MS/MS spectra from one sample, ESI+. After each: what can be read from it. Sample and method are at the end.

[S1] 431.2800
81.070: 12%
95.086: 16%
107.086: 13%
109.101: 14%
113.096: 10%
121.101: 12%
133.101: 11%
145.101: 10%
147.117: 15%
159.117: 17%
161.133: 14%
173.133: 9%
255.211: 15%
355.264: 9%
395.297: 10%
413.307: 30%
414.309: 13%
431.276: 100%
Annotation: Likely formula C24H40O5 ([M+Na]+, ion C24H40NaO5+). Class: Steroids and steroid derivatives. Confidence 0.85. Eluted at 4.1 min.
Fragment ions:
431.276 = precursor
355.264 = C24H35O2+ (H5NaO3 lost)
255.211 = C19H27+
173.133 = C13H17+
161.133 = C12H17+
159.117 = C12H15+
147.117 = C11H15+
145.101 = C11H13+
133.101 = C10H13+
121.101 = C9H13+
113.096 = C7H13O+
109.101 = C8H13+
107.086 = C8H11+
95.086 = C7H11+
81.070 = C6H9+
Possible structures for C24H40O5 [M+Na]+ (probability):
0.23 cholic acid, CC(CCC(=O)O)C1CCC2C3C(O)CC4CC(O)CCC4(C)C3CC(O)C12C
0.05 CC(C(=O)OCCO)C1CCC2C3C(O)CC4CC(O)CCC4(C)C3CCC12C
0.04 3alpha,11beta,12beta-Trihydroxy-5beta-cholan-24-oic Acid, CC(CCC(=O)O)C1CCC2C3CCC4CC(O)CCC4(C)C3C(O)C(O)C12C
0.04 6a,12a-Dihydroxylithocholic acid, CC(CCC(=O)O)C1CCC2C3CC(O)C4CC(O)CCC4(C)C3CC(O)C12C
0.03 1,3,12-Trihydroxycholan-24-oic acid, CC(CCC(=O)O)C1CCC2C3CCC4CC(O)CC(O)C4(C)C3CC(O)C12C
0.61 other

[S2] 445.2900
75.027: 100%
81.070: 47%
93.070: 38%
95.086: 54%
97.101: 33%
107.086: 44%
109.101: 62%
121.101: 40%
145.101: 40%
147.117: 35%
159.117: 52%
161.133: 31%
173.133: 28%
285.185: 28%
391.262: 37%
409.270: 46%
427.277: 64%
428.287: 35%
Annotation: Mass differences fit 2 H2O to 409.270. Fragments with one fitting formula: 173.133 C13H17+, 161.133 C12H17+, 159.117 C12H15+, 147.117 C11H15+, 145.101 C11H13+, 121.101 C9H13+, 109.101 C8H13+, 107.086 C8H11+, 97.101 C7H13+, 95.086 C7H11+, 93.070 C7H9+, 81.070 C6H9+. Formula: undetermined. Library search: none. Eluted at 4.1 min.

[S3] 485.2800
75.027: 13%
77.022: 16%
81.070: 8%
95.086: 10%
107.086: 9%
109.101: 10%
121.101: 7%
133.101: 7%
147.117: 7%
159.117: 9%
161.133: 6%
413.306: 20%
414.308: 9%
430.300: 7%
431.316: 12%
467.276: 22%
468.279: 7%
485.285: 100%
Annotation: Fragments with one fitting formula: 161.133 C12H17+, 159.117 C12H15+, 147.117 C11H15+, 133.101 C10H13+, 121.101 C9H13+, 109.101 C8H13+, 107.086 C8H11+, 95.086 C7H11+, 81.070 C6H9+, 77.022 C2H5O3+. Formula: undetermined. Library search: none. Eluted at 4.1 min.

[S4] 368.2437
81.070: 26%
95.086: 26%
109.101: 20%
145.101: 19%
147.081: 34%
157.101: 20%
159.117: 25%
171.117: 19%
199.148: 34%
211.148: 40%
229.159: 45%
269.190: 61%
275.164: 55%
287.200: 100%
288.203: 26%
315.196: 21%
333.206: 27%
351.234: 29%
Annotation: Likely formula C20H30O5 ([M+NH4]+, ion C20H34NO5+). Confidence 0.76. Eluted at 4.1 min.
Fragment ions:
333.206 = C20H29O4+ (H2O + NH3 lost)
315.196 = C20H27O3+ (2 H2O + NH3 lost)
287.200 = C19H27O2+ (CH7NO3 lost)
275.164 = C17H23O3+ (C3H11NO2 lost)
269.190 = C19H25O+ (CH9NO4 lost)
199.148 = C15H19+
171.117 = C13H15+
159.117 = C12H15+
157.101 = C12H13+
147.081 = C10H11O+
145.101 = C11H13+
109.101 = C8H13+
95.086 = C7H11+
81.070 = C6H9+

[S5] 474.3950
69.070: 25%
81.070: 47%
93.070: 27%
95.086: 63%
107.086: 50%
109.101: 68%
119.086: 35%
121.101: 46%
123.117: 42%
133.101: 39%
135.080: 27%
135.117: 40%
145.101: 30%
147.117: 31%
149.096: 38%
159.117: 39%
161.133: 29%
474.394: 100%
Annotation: Likely formula C30H48O3 ([M+NH4]+, ion C30H52NO3+). Class: Prenol lipids. Confidence 0.88. Eluted at 4.1 min.
Fragment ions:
474.394 = precursor
161.133 = C12H17+
159.117 = C12H15+
149.096 = C10H13O+
147.117 = C11H15+
145.101 = C11H13+
135.117 = C10H15+
135.080 = C9H11O+
133.101 = C10H13+
123.117 = C9H15+
121.101 = C9H13+
119.086 = C9H11+
109.101 = C8H13+
107.086 = C8H11+
95.086 = C7H11+
93.070 = C7H9+
81.070 = C6H9+
69.070 = C5H9+

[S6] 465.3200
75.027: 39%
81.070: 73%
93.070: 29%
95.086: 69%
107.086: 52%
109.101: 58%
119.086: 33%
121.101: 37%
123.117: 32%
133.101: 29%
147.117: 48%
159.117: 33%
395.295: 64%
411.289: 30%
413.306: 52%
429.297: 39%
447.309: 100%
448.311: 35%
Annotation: Tentative composition C27H45O6+. A better scan would help confirm this. Confidence 0.76. Eluted at 4.1 min.
Fragment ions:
447.309 = C27H43O5+ (H2O lost)
429.297 = C27H41O4+ (2 H2O lost)
411.289 = C27H39O3+ (3 H2O lost)
159.117 = C12H15+
147.117 = C11H15+
133.101 = C10H13+
123.117 = C9H15+
121.101 = C9H13+
119.086 = C9H11+
109.101 = C8H13+
107.086 = C8H11+
95.086 = C7H11+
93.070 = C7H9+
81.070 = C6H9+

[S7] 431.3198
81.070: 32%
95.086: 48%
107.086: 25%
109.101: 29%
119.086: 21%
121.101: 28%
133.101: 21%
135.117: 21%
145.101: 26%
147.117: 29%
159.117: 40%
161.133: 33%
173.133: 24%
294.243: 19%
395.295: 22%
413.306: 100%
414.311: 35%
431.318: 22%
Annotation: [M+H-2H2O]+ of C27H46O6; probably CC(CCCC(CO)C(=O)O)C1CCC2C3C(O)CC4CC(O)CCC4(C)C3CC(O)C12C or a near isomer. Class: Steroids and steroid derivatives. Confidence 0.89. Eluted at 4.2 min.
Fragment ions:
431.318 = precursor
413.306 = C27H41O3+ (H2O lost)
395.295 = C27H39O2+ (2 H2O lost)
173.133 = C13H17+
161.133 = C12H17+
159.117 = C12H15+
147.117 = C11H15+
145.101 = C11H13+
135.117 = C10H15+
133.101 = C10H13+
121.101 = C9H13+
119.086 = C9H11+
109.101 = C8H13+
107.086 = C8H11+
95.086 = C7H11+
81.070 = C6H9+
Possible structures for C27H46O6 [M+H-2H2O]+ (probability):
0.31 CC(CCCC(CO)C(=O)O)C1CCC2C3C(O)CC4CC(O)CCC4(C)C3CC(O)C12C
0.07 CC(CCC(O)C(C)C(=O)O)C1CCC2C3C(O)CC4CC(O)CCC4(C)C3CC(O)C12C
0.04 CC(CC(O)CC(C)C1CCC2C3C(O)CC4CC(O)CCC4(C)C3CC(O)C12C)C(=O)O
0.58 other

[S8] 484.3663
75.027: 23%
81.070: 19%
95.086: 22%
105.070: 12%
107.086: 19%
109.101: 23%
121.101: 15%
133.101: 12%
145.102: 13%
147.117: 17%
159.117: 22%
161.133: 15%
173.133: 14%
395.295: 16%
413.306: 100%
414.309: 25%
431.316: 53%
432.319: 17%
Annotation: Tentative composition C27H50NO6+. Confidence 0.55. Eluted at 4.2 min.
Fragment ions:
431.316 = C27H43O4+ (2 H2O + NH3 lost)
413.306 = C27H41O3+ (H9NO3 lost)
395.295 = C27H39O2+ (H11NO4 lost)
173.133 = C13H17+
161.133 = C12H17+
159.117 = C12H15+
147.117 = C11H15+
145.102 = C11H13+
133.101 = C10H13+
121.101 = C9H13+
109.101 = C8H13+
107.086 = C8H11+
105.070 = C8H9+
95.086 = C7H11+
81.070 = C6H9+

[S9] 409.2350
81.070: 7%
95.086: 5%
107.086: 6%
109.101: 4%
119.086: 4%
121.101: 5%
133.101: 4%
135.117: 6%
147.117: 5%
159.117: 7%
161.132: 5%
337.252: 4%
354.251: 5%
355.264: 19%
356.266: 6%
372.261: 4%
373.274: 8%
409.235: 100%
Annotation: Tentative composition C24H34NaO4+. Confidence 0.60. Eluted at 4.2 min.
Fragment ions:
409.235 = precursor
161.132 = C12H17+
159.117 = C12H15+
147.117 = C11H15+
135.117 = C10H15+
133.101 = C10H13+
121.101 = C9H13+
119.086 = C9H11+
109.101 = C8H13+
107.086 = C8H11+
95.086 = C7H11+
81.070 = C6H9+

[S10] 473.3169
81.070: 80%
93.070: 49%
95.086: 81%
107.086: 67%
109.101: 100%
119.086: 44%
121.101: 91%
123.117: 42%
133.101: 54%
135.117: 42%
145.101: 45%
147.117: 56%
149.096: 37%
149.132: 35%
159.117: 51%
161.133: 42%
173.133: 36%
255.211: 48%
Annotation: Fragments with one fitting formula: 173.133 C13H17+, 161.133 C12H17+, 159.117 C12H15+, 149.132 C11H17+, 147.117 C11H15+, 145.101 C11H13+, 135.117 C10H15+, 133.101 C10H13+, 123.117 C9H15+, 121.101 C9H13+, 119.086 C9H11+, 109.101 C8H13+, 107.086 C8H11+, 95.086 C7H11+, 93.070 C7H9+, 81.070 C6H9+. Formula candidates: C31H41N2O2+ 0.20. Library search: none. Eluted at 4.2 min.

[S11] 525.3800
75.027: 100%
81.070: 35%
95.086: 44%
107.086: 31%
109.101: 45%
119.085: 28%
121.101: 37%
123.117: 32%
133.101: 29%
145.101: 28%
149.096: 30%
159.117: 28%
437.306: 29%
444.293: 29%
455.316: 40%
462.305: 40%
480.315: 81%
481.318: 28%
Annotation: Tentative composition C30H53O7+. Another ion of the same compound would help confirm this. Confidence 0.62. Eluted at 4.2 min.
Fragment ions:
455.316 = C29H43O4+ (CH10O3 lost)
437.306 = C29H41O3+ (CH12O4 lost)
159.117 = C12H15+
149.096 = C10H13O+
145.101 = C11H13+
133.101 = C10H13+
123.117 = C9H15+
121.101 = C9H13+
119.085 = C9H11+
109.101 = C8H13+
107.086 = C8H11+
95.086 = C7H11+
81.070 = C6H9+

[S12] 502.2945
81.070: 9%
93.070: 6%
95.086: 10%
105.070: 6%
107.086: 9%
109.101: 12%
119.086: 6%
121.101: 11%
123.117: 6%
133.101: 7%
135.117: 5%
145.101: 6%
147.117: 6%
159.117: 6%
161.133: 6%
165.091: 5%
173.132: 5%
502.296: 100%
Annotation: Likely formula C27H45NO4S ([M+Na]+, ion C27H45NNaO4S+). Class: Steroids and steroid derivatives. Another ion of the same compound would help confirm this. Confidence 0.83. Eluted at 4.2 min.
Fragment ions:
502.296 = precursor
173.132 = C13H17+
165.091 = C10H13O2+
161.133 = C12H17+
159.117 = C12H15+
147.117 = C11H15+
145.101 = C11H13+
135.117 = C10H15+
133.101 = C10H13+
123.117 = C9H15+
121.101 = C9H13+
119.086 = C9H11+
109.101 = C8H13+
107.086 = C8H11+
105.070 = C8H9+
95.086 = C7H11+
93.070 = C7H9+
81.070 = C6H9+

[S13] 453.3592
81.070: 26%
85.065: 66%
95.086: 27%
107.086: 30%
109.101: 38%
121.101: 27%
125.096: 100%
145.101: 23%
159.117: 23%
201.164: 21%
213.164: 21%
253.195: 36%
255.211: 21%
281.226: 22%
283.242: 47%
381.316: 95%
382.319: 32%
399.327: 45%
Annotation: Tentatively 5beta-Bufol, CC(CCCC(C)(O)CO)C1CCC2C3C(O)CC4CC(O)CCC4(C)C3CC(O)C12C or a related isomer (C27H48O5, [M+H]+). Class: Steroids and steroid derivatives. Confidence 0.56. Eluted at 4.2 min.
Fragment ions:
399.327 = C27H43O2+ (3 H2O lost)
381.316 = C27H41O+ (H8O4 lost)
213.164 = C16H21+
201.164 = C15H21+
159.117 = C12H15+
145.101 = C11H13+
125.096 = C8H13O+
121.101 = C9H13+
109.101 = C8H13+
107.086 = C8H11+
95.086 = C7H11+
85.065 = C5H9O+
81.070 = C6H9+

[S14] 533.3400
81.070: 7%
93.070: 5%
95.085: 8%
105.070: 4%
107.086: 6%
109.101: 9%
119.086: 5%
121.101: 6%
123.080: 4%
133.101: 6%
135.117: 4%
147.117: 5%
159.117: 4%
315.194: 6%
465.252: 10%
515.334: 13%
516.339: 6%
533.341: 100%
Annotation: Fragments with one fitting formula: 159.117 C12H15+, 147.117 C11H15+, 135.117 C10H15+, 133.101 C10H13+, 121.101 C9H13+, 119.086 C9H11+, 109.101 C8H13+, 107.086 C8H11+, 105.070 C8H9+, 95.085 C7H11+, 93.070 C7H9+, 81.070 C6H9+. Formula: undetermined. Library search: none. Eluted at 4.2 min.

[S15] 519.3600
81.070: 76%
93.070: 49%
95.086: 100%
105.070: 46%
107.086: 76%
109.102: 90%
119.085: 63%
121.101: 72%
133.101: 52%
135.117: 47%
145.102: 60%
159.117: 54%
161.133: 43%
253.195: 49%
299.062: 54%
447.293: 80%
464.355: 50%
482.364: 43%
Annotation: Fragments with one fitting formula: 161.133 C12H17+, 159.117 C12H15+, 145.102 C11H13+, 135.117 C10H15+, 133.101 C10H13+, 121.101 C9H13+, 119.085 C9H11+, 109.102 C8H13+, 107.086 C8H11+, 105.070 C8H9+, 95.086 C7H11+, 93.070 C7H9+, 81.070 C6H9+. Formula: undetermined. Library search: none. Eluted at 4.2 min.

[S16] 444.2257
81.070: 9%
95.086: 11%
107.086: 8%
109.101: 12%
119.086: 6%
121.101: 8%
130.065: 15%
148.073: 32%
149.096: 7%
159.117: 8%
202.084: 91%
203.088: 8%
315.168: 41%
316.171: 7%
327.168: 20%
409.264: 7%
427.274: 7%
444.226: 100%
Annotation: Tentative composition C25H31N3NaO3+. A better scan would help confirm this. Confidence 0.86. Eluted at 4.2 min.
Fragment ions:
444.226 = precursor
327.168 = C17H24N2NaO3+
315.168 = C16H24N2NaO3+
202.084 = C10H13NNaO2+
159.117 = C12H15+
149.096 = C10H13O+
148.073 = C7H11NNaO+
130.065 = C9H8N+
121.101 = C9H13+
119.086 = C9H11+
109.101 = C8H13+
107.086 = C8H11+
95.086 = C7H11+
81.070 = C6H9+

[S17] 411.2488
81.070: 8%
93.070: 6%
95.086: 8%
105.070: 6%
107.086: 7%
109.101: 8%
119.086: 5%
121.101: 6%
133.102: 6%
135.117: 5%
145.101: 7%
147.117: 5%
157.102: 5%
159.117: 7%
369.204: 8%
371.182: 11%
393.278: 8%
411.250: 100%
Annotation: Tentative composition C24H36NaO4+. Another ion of the same compound would help confirm this. Confidence 0.77. Eluted at 4.3 min.
Fragment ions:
411.250 = precursor
369.204 = C21H30NaO4+ (C3H6 lost)
159.117 = C12H15+
157.102 = C12H13+
147.117 = C11H15+
145.101 = C11H13+
135.117 = C10H15+
133.102 = C10H13+
121.101 = C9H13+
119.086 = C9H11+
109.101 = C8H13+
107.086 = C8H11+
105.070 = C8H9+
95.086 = C7H11+
93.070 = C7H9+
81.070 = C6H9+

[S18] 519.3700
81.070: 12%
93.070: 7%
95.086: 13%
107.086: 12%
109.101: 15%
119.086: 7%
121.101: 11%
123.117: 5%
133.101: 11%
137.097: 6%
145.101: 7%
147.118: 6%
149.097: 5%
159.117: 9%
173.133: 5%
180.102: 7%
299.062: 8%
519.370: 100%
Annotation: Tentative composition C29H52NaO6+. A better scan would help confirm this. Confidence 0.58. Eluted at 4.3 min.
Fragment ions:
519.370 = precursor
173.133 = C13H17+
159.117 = C12H15+
149.097 = C10H13O+
147.118 = C11H15+
145.101 = C11H13+
137.097 = C9H13O+
133.101 = C10H13+
123.117 = C9H15+
121.101 = C9H13+
119.086 = C9H11+
109.101 = C8H13+
107.086 = C8H11+
95.086 = C7H11+
93.070 = C7H9+
81.070 = C6H9+

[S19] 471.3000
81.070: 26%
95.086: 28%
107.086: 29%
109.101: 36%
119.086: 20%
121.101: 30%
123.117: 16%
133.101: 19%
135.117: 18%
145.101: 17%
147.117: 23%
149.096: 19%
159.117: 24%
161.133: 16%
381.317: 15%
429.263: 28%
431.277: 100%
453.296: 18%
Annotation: Fragments with one fitting formula: 161.133 C12H17+, 159.117 C12H15+, 147.117 C11H15+, 145.101 C11H13+, 135.117 C10H15+, 133.101 C10H13+, 123.117 C9H15+, 121.101 C9H13+, 119.086 C9H11+, 109.101 C8H13+, 107.086 C8H11+, 95.086 C7H11+, 81.070 C6H9+. Formula: undetermined. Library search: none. Eluted at 4.3 min.

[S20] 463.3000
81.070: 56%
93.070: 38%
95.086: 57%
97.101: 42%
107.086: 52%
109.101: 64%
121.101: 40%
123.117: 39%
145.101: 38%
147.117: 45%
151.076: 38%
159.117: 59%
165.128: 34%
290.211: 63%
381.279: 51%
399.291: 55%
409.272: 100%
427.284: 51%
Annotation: Fragments with one fitting formula: 159.117 C12H15+, 147.117 C11H15+, 145.101 C11H13+, 123.117 C9H15+, 121.101 C9H13+, 109.101 C8H13+, 107.086 C8H11+, 97.101 C7H13+, 95.086 C7H11+, 93.070 C7H9+, 81.070 C6H9+. Formula: undetermined. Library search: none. Eluted at 4.3 min.

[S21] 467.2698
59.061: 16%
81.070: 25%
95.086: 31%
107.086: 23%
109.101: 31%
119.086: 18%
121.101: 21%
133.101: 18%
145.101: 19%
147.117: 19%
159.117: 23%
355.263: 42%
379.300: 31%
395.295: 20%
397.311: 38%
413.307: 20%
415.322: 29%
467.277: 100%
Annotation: Fragments with one fitting formula: 159.117 C12H15+, 147.117 C11H15+, 145.101 C11H13+, 133.101 C10H13+, 121.101 C9H13+, 119.086 C9H11+, 109.101 C8H13+, 107.086 C8H11+, 95.086 C7H11+, 81.070 C6H9+, 59.061 C2H7N2+. Formula: undetermined. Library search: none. Eluted at 4.3 min.

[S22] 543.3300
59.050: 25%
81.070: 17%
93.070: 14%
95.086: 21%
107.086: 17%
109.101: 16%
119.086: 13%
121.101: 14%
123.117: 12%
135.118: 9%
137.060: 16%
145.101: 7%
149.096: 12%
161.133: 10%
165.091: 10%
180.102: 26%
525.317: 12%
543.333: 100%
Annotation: Likely formula C32H46O7 ([M+H]+, ion C32H47O7+). Confidence 0.77. Eluted at 4.3 min.
Fragment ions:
543.333 = precursor
165.091 = C10H13O2+
161.133 = C12H17+
149.096 = C10H13O+
145.101 = C11H13+
137.060 = C8H9O2+
135.118 = C10H15+
123.117 = C9H15+
121.101 = C9H13+
119.086 = C9H11+
109.101 = C8H13+
107.086 = C8H11+
95.086 = C7H11+
93.070 = C7H9+
81.070 = C6H9+
59.050 = C3H7O+
Possible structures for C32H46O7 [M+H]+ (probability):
0.39 CC1(C(=O)O)CCC2(C)CCC3(C)C(=CC(=O)C4C5(C)CCC(OC(=O)C(=O)O)C(C)(C)C5CCC43C)C2C1
0.15 CC(=O)OC1CCC2(C)C(CCC3(C)C2C(=O)C=C2C4CC(C)(C(=O)O)CCC4(C)CCC23C)C1(C)C(=O)O
0.10 CC(=O)OC1C2C3=CC(=O)C4C5(C)CCCC(C)(C(=O)O)C5CCC4(C)C3(C)CCC2(C)CCC1(C)C(=O)O
0.36 other

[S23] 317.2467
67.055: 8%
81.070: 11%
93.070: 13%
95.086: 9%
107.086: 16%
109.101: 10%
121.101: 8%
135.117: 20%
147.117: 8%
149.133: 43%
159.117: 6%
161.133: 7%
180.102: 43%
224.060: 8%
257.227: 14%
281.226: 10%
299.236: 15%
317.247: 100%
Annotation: Composition C21H33O2+; not identified further. Confidence 0.99. Eluted at 4.3 min.
Fragment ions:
317.247 = precursor
299.236 = C21H31O+ (H2O lost)
281.226 = C21H29+ (2 H2O lost)
257.227 = C19H29+ (C2H4O2 lost)
161.133 = C12H17+
159.117 = C12H15+
149.133 = C11H17+
147.117 = C11H15+
135.117 = C10H15+
121.101 = C9H13+
109.101 = C8H13+
107.086 = C8H11+
95.086 = C7H11+
93.070 = C7H9+
81.070 = C6H9+
67.055 = C5H7+

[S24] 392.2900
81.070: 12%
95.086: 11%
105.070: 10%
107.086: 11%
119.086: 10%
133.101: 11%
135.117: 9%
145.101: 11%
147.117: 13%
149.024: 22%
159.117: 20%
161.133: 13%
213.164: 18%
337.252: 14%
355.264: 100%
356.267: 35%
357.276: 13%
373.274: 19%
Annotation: Tentative composition C24H39O4+. What was isolated is the M+1 isotope of that ion. Confidence 0.53. Eluted at 4.3 min.

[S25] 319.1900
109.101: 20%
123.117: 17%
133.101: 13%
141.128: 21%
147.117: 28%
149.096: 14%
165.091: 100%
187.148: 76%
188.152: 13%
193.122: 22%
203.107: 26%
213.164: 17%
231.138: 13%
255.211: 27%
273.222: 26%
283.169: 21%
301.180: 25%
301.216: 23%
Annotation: Composition C19H27O4+; not identified further. A better scan would help confirm this. Confidence 0.96. Eluted at 4.3 min.
Fragment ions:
301.180 = C19H25O3+ (H2O lost)
283.169 = C19H23O2+ (2 H2O lost)
231.138 = C15H19O2+ (C4H8O2 lost)
213.164 = C16H21+
203.107 = C13H15O2+
193.122 = C12H17O2+
187.148 = C14H19+
165.091 = C10H13O2+
149.096 = C10H13O+
147.117 = C11H15+
141.128 = C9H17O+
133.101 = C10H13+
123.117 = C9H15+
109.101 = C8H13+

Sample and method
Species: Rattus norvegicus
MS platform: Q Exactive
Sample: material: feces
Data set: ONR RatStudy
